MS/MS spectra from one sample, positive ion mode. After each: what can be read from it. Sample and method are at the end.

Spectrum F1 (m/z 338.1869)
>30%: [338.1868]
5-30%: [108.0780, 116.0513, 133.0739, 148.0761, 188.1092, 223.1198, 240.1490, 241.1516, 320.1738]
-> Composition C20H24N3O2+; not identified further. This scan alone may not settle the call. tR 2.8 min.

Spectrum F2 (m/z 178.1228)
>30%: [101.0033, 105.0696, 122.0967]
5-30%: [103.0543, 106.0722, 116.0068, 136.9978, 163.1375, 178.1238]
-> [M+H]+ of C11H15NO; best candidate, uncertain: N-Phenethylpropionamide, CCC(=O)NCCc1ccccc1. Likely class: Benzene and substituted derivatives. tR 2.9 min.
Candidates for C11H15NO [M+H]+, with the chance of each: 60% N-Phenethylpropionamide, CCC(=O)NCCc1ccccc1 | 40% something else
Peaks: 103.0543 = C8H7+ loss of C3H9NO | 105.0696 = C8H9+ loss of C3H7NO | 122.0967 = C8H12N+ loss of C3H4O | 178.1238 = C11H16NO+ (precursor)

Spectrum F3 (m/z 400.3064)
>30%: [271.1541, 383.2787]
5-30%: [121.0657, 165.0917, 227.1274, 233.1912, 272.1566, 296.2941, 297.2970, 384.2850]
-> [M+NH4]+ of C22H38O5; best candidate, uncertain: Triton X-45(n=4), CC(C)(C)CC(C)(C)c1ccc(OCCOCCOCCOCCO)cc1. Likely class: Benzene and substituted derivatives. tR 5.7 min.
Candidates for C22H38O5 [M+NH4]+, with the chance of each: 66% Triton X-45(n=4), CC(C)(C)CC(C)(C)c1ccc(OCCOCCOCCOCCO)cc1 | 3% CCCCCC(C)(C)c1ccc(OCCOCCOCCOCCO)cc1 | 31% something else
Peaks: 121.0657 = C8H9O+ | 165.0917 = C10H13O2+ | 227.1274 = C12H19O4+ loss of C10H23NO | 271.1541 = C14H23O5+ loss of C8H19N | 296.2941 = C19H38NO+ loss of C3H4O4 | 383.2787 = C22H39O5+ loss of NH3

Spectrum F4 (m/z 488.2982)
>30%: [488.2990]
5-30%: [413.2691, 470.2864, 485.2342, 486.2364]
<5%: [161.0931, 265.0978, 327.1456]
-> Composition C26H43NNaO6+; not identified further. tR 3.1 min.

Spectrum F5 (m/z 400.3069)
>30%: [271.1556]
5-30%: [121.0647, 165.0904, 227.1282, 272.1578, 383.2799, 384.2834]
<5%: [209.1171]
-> [M+NH4]+ of C22H38O5; best candidate, uncertain: Triton X-45(n=4), CC(C)(C)CC(C)(C)c1ccc(OCCOCCOCCOCCO)cc1. Likely class: Benzene and substituted derivatives. tR 5.6 min.
Candidates for C22H38O5 [M+NH4]+, with the chance of each: 67% Triton X-45(n=4), CC(C)(C)CC(C)(C)c1ccc(OCCOCCOCCOCCO)cc1 | 3% CCCCCC(C)(C)c1ccc(OCCOCCOCCOCCO)cc1 | 30% something else
Peaks: 121.0647 = C8H9O+ | 165.0904 = C10H13O2+ | 209.1171 = C12H17O3+ loss of C10H25NO2 | 227.1282 = C12H19O4+ loss of C10H23NO | 271.1556 = C14H23O5+ loss of C8H19N | 383.2799 = C22H39O5+ loss of NH3

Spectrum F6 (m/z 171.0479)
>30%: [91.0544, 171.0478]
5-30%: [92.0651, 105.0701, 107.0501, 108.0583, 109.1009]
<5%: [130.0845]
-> Ion C8H11O2S+, likely [M+H]+ of C8H10O2S; structure open. tR 2.9 min.
Candidates for C8H10O2S [M+H]+, with the chance of each: 34% methyl p-tolyl sulfone, Cc1ccc(S(C)(=O)=O)cc1 | 7% 1-methyl-2-methylsulfonylbenzene, Cc1ccccc1S(C)(=O)=O | 59% something else
Peaks: 91.0544 = C7H7+ loss of CH4O2S | 105.0701 = C8H9+ loss of H2O2S | 107.0501 = C7H7O+ loss of CH4OS | 171.0478 = C8H11O2S+ (precursor)

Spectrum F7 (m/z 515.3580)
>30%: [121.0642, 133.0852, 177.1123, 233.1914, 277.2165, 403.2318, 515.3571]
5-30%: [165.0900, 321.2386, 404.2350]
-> [M+H]+ of C28H50O8; best candidate, uncertain: CC(C)(C)CC(C)(C)c1ccc(OCCOCCOCCOCCOCCOCCOCCO)cc1. Likely class: Benzene and substituted derivatives. tR 5.5 min.
Candidates for C28H50O8 [M+H]+, with the chance of each: 63% CC(C)(C)CC(C)(C)c1ccc(OCCOCCOCCOCCOCCOCCOCCO)cc1 | 37% something else
Peaks: 121.0642 = C8H9O+ | 165.0900 = C10H13O2+ | 233.1914 = C16H25O+ | 277.2165 = C18H29O2+ | 403.2318 = C20H35O8+ loss of C8H16 | 515.3571 = C28H51O8+ (precursor)

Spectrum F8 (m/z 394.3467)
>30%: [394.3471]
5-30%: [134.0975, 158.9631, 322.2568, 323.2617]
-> Composition C28H44N+; not identified further. This scan alone may not settle the call. tR 11.0 min.

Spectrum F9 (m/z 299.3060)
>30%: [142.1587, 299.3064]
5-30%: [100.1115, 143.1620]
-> [M+H]+ of C18H38N2O; best candidate, uncertain: N,N-dibutyl-2-(dibutylamino)acetamide, CCCCN(CCCC)CC(=O)N(CCCC)CCCC. Likely class: Carboxylic acids and derivatives. tR 3.3 min.
Candidates for C18H38N2O [M+H]+, with the chance of each: 54% N,N-dibutyl-2-(dibutylamino)acetamide, CCCCN(CCCC)CC(=O)N(CCCC)CCCC | 46% something else
Peaks: 100.1115 = C6H14N+ loss of C12H25NO | 142.1587 = C9H20N+ loss of C9H19NO | 299.3064 = C18H39N2O+ (precursor)

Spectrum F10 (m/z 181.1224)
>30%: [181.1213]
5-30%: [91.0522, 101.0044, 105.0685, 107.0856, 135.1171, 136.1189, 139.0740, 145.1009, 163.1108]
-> [M+H]+ of C11H16O2; best candidate, uncertain: Dihydroactinidiolide, CC1(C)CCCC2(C)OC(=O)C=C12. This scan alone may not settle the call. tR 3.2 min.
Candidates for C11H16O2 [M+H]+, with the chance of each: 69% Dihydroactinidiolide, CC1(C)CCCC2(C)OC(=O)C=C12 | 6% 3,6,6-trimethyl-4,5,7,7a-tetrahydro-1-benzofuran-2-one, CC1=C2CCC(C)(C)CC2OC1=O | 4% 3,4-dimethyl-1-oxaspiro[4.5]dec-3-en-2-one, CC1=C(C)C2(CCCCC2)OC1=O | 21% something else
Peaks: 107.0856 = C8H11+ loss of C3H6O2 | 135.1171 = C10H15+ loss of CH2O2 | 145.1009 = C11H13+ loss of 2 H2O | 163.1108 = C11H15O+ loss of H2O | 181.1213 = C11H17O2+ (precursor)

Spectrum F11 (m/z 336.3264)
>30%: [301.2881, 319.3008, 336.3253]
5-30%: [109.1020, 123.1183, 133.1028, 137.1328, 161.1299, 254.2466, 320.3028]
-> Ion formula probably C22H42NO+. tR 7.4 min.
Peaks: 109.1020 = C8H13+ | 137.1328 = C10H17+ loss of C12H25NO | 254.2466 = C16H32NO+ loss of C6H10 | 301.2881 = C22H37+ loss of H2O + NH3 | 319.3008 = C22H39O+ loss of NH3 | 336.3253 = C22H42NO+ (precursor)

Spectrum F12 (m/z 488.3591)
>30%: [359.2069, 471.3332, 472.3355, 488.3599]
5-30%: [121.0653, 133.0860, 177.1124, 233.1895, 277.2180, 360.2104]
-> Likely CC(C)(C)CC(C)(C)c1ccc(OCCOCCOCCOCCOCCOCCO)cc1 (C26H46O7, [M+NH4]+). Likely class: Benzene and substituted derivatives. tR 5.5 min.
Candidates for C26H46O7 [M+NH4]+, with the chance of each: 75% CC(C)(C)CC(C)(C)c1ccc(OCCOCCOCCOCCOCCOCCO)cc1 | 25% something else
Peaks: 121.0653 = C8H9O+ | 233.1895 = C16H25O+ | 359.2069 = C18H31O7+ loss of C8H19N | 471.3332 = C26H47O7+ loss of NH3 | 488.3599 = C26H50NO7+ (precursor)

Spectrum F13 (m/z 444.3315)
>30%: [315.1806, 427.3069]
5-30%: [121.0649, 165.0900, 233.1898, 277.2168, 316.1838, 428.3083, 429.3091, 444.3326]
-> Likely CC(C)(C)CC(C)(C)c1ccc(OCCOCCOCCOCCOCCO)cc1 (C24H42O6, [M+NH4]+). Likely class: Benzene and substituted derivatives. tR 5.5 min.
Candidates for C24H42O6 [M+NH4]+, with the chance of each: 75% CC(C)(C)CC(C)(C)c1ccc(OCCOCCOCCOCCOCCO)cc1 | 5% CCCCCC(C)(C)c1ccc(OCCOCCOCCOCCOCCO)cc1 | 20% something else
Peaks: 121.0649 = C8H9O+ | 165.0900 = C10H13O2+ | 233.1898 = C16H25O+ | 315.1806 = C16H27O6+ loss of C8H19N | 427.3069 = C24H43O6+ loss of NH3 | 444.3326 = C24H46NO6+ (precursor)

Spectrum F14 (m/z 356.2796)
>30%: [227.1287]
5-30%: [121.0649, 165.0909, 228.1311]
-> [M+NH4]+ of C20H34O4; best candidate, uncertain: CC(C)(C)CC(C)(C)c1ccc(OCCOCCOCCO)cc1. Likely class: Benzene and substituted derivatives. tR 5.5 min.
Candidates for C20H34O4 [M+NH4]+, with the chance of each: 63% CC(C)(C)CC(C)(C)c1ccc(OCCOCCOCCO)cc1 | 6% CCCCCC(C)(C)c1ccc(OCCOCCOCCO)cc1 | 31% something else
Peaks: 121.0649 = C8H9O+ | 165.0909 = C10H13O2+ loss of C10H25NO2 | 227.1287 = C12H19O4+ loss of C8H19N

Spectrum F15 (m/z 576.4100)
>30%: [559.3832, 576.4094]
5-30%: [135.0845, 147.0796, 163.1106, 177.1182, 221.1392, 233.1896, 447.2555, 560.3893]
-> Likely Anapoe-X-114, CC(C)(C)CC(C)(C)c1ccc(OCCOCCOCCOCCOCCOCCOCCOCCO)cc1 (C30H54O9, [M+NH4]+). Likely class: Benzene and substituted derivatives. tR 5.4 min.
Candidates for C30H54O9 [M+NH4]+, with the chance of each: 71% Anapoe-X-114, CC(C)(C)CC(C)(C)c1ccc(OCCOCCOCCOCCOCCOCCOCCOCCO)cc1 | 4% CCCCCCCCc1ccc(OCCOCCOCCOCCOCCOCCOCCOCCO)cc1 | 25% something else
Peaks: 147.0796 = C10H11O+ | 163.1106 = C11H15O+ | 221.1392 = C10H21O5+ | 233.1896 = C16H25O+ | 559.3832 = C30H55O9+ loss of NH3 | 576.4094 = C30H58NO9+ (precursor)

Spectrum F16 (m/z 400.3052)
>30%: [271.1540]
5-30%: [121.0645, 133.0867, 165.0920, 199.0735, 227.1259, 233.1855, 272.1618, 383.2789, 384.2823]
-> [M+NH4]+ of C22H38O5; best candidate, uncertain: Triton X-45(n=4), CC(C)(C)CC(C)(C)c1ccc(OCCOCCOCCOCCO)cc1. Likely class: Benzene and substituted derivatives. tR 5.7 min.
Candidates for C22H38O5 [M+NH4]+, with the chance of each: 65% Triton X-45(n=4), CC(C)(C)CC(C)(C)c1ccc(OCCOCCOCCOCCO)cc1 | 3% CCCCCC(C)(C)c1ccc(OCCOCCOCCOCCO)cc1 | 32% something else
Peaks: 121.0645 = C8H9O+ | 165.0920 = C10H13O2+ | 271.1540 = C14H23O5+ loss of C8H19N | 383.2789 = C22H39O5+ loss of NH3

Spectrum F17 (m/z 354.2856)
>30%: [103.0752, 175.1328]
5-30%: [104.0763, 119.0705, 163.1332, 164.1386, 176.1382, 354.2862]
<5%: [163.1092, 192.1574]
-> [M+NH4]+ of C17H36O6; best candidate, uncertain: CCCCOCCOCCOCOCCOCCOCCCC. Likely class: Organooxygen compounds. tR 4.0 min.
Candidates for C17H36O6 [M+NH4]+, with the chance of each: 52% CCCCOCCOCCOCOCCOCCOCCCC | 8% CC(C)COCCOCCOCOCCOCCOCC(C)C | 40% something else
Peaks: 103.0752 = C5H11O2+ | 119.0705 = C5H11O3+ | 163.1332 = C8H19O3+ loss of C9H21NO3 | 175.1328 = C9H19O3+ loss of C8H21NO3 | 354.2862 = C17H40NO6+ (precursor)

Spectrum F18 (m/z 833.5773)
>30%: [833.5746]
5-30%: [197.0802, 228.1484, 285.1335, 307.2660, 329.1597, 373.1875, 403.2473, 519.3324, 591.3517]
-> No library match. No confident formula. tR 10.4 min.

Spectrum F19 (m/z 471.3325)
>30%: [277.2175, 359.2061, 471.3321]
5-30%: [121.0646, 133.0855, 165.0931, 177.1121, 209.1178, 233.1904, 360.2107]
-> [M+H]+ of C26H46O7; best candidate, uncertain: CC(C)(C)CC(C)(C)c1ccc(OCCOCCOCCOCCOCCOCCO)cc1. Likely class: Benzene and substituted derivatives. tR 5.5 min.
Candidates for C26H46O7 [M+H]+, with the chance of each: 59% CC(C)(C)CC(C)(C)c1ccc(OCCOCCOCCOCCOCCOCCO)cc1 | 41% something else
Peaks: 121.0646 = C8H9O+ | 209.1178 = C12H17O3+ | 233.1904 = C16H25O+ | 277.2175 = C18H29O2+ loss of C8H18O5 | 359.2061 = C18H31O7+ loss of C8H16 | 471.3321 = C26H47O7+ (precursor)

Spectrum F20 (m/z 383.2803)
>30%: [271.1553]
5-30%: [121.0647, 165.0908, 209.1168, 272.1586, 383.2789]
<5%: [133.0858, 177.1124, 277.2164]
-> [M+H]+ of C22H38O5; best candidate, uncertain: Triton X-45(n=4), CC(C)(C)CC(C)(C)c1ccc(OCCOCCOCCOCCO)cc1. Likely class: Benzene and substituted derivatives. tR 5.6 min.
Candidates for C22H38O5 [M+H]+, with the chance of each: 70% Triton X-45(n=4), CC(C)(C)CC(C)(C)c1ccc(OCCOCCOCCOCCO)cc1 | 4% CCCCCC(C)(C)c1ccc(OCCOCCOCCOCCO)cc1 | 26% something else
Peaks: 121.0647 = C8H9O+ | 165.0908 = C10H13O2+ | 209.1168 = C12H17O3+ loss of C10H22O2 | 271.1553 = C14H23O5+ loss of C8H16 | 277.2164 = C18H29O2+ loss of C4H10O3 | 383.2789 = C22H39O5+ (precursor)

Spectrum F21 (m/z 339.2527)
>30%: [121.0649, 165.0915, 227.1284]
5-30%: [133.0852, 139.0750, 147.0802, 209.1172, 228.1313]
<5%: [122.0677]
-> [M+H]+ of C20H34O4; best candidate, uncertain: CC(C)(C)CC(C)(C)c1ccc(OCCOCCOCCO)cc1. tR 5.5 min.
Candidates for C20H34O4 [M+H]+, with the chance of each: 67% CC(C)(C)CC(C)(C)c1ccc(OCCOCCOCCO)cc1 | 3% CCCCCC(C)(C)c1ccc(OCCOCCOCCO)cc1 | 30% something else
Peaks: 121.0649 = C8H9O+ | 139.0750 = C8H11O2+ | 147.0802 = C10H11O+ loss of C10H24O3 | 165.0915 = C10H13O2+ loss of C10H22O2 | 209.1172 = C12H17O3+ loss of C8H18O | 227.1284 = C12H19O4+ loss of C8H16

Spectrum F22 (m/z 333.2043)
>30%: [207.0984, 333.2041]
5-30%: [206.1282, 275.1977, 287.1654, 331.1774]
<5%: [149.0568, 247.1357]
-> Ion C18H30NaO4+, likely [M+Na]+ of C18H30O4; structure open. tR 5.0 min.
Peaks: 149.0568 = C7H10NaO2+ loss of C11H20O2 | 207.0984 = C10H16NaO3+ loss of C8H14O | 275.1977 = C16H28NaO2+ loss of C2H2O2 | 333.2041 = C18H30NaO4+ (precursor)

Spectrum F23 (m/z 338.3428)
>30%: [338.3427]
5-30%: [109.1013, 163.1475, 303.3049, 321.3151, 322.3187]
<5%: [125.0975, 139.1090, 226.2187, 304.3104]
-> Tentatively the lipid FA 22:1 amide (C22H43NO, [M+H]+). tR 10.1 min.
Peaks: 109.1013 = C8H13+ | 163.1475 = C12H19+ loss of C10H25NO | 303.3049 = C22H39+ loss of H2O + NH3 | 321.3151 = C22H41O+ loss of NH3 | 338.3427 = C22H44NO+ (precursor)

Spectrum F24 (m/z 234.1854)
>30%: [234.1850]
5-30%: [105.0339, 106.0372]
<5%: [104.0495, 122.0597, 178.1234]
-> [M+H]+ of C15H23NO; best candidate, uncertain: N,N-dibutylbenzamide, CCCCN(CCCC)C(=O)c1ccccc1. Likely class: Benzene and substituted derivatives. tR 4.5 min.
Candidates for C15H23NO [M+H]+, with the chance of each: 51% N,N-dibutylbenzamide, CCCCN(CCCC)C(=O)c1ccccc1 | 49% something else
Peaks: 104.0495 = C7H6N+ loss of C8H18O | 105.0339 = C7H5O+ loss of C8H19N | 122.0597 = C7H8NO+ loss of C8H16 | 178.1234 = C11H16NO+ loss of C4H8 | 234.1850 = C15H24NO+ (precursor)

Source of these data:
Organism or sample type: Cyanobacteria
Instrument: maXis
Study: Cyanobacteria Plate 32 33 34
MassIVE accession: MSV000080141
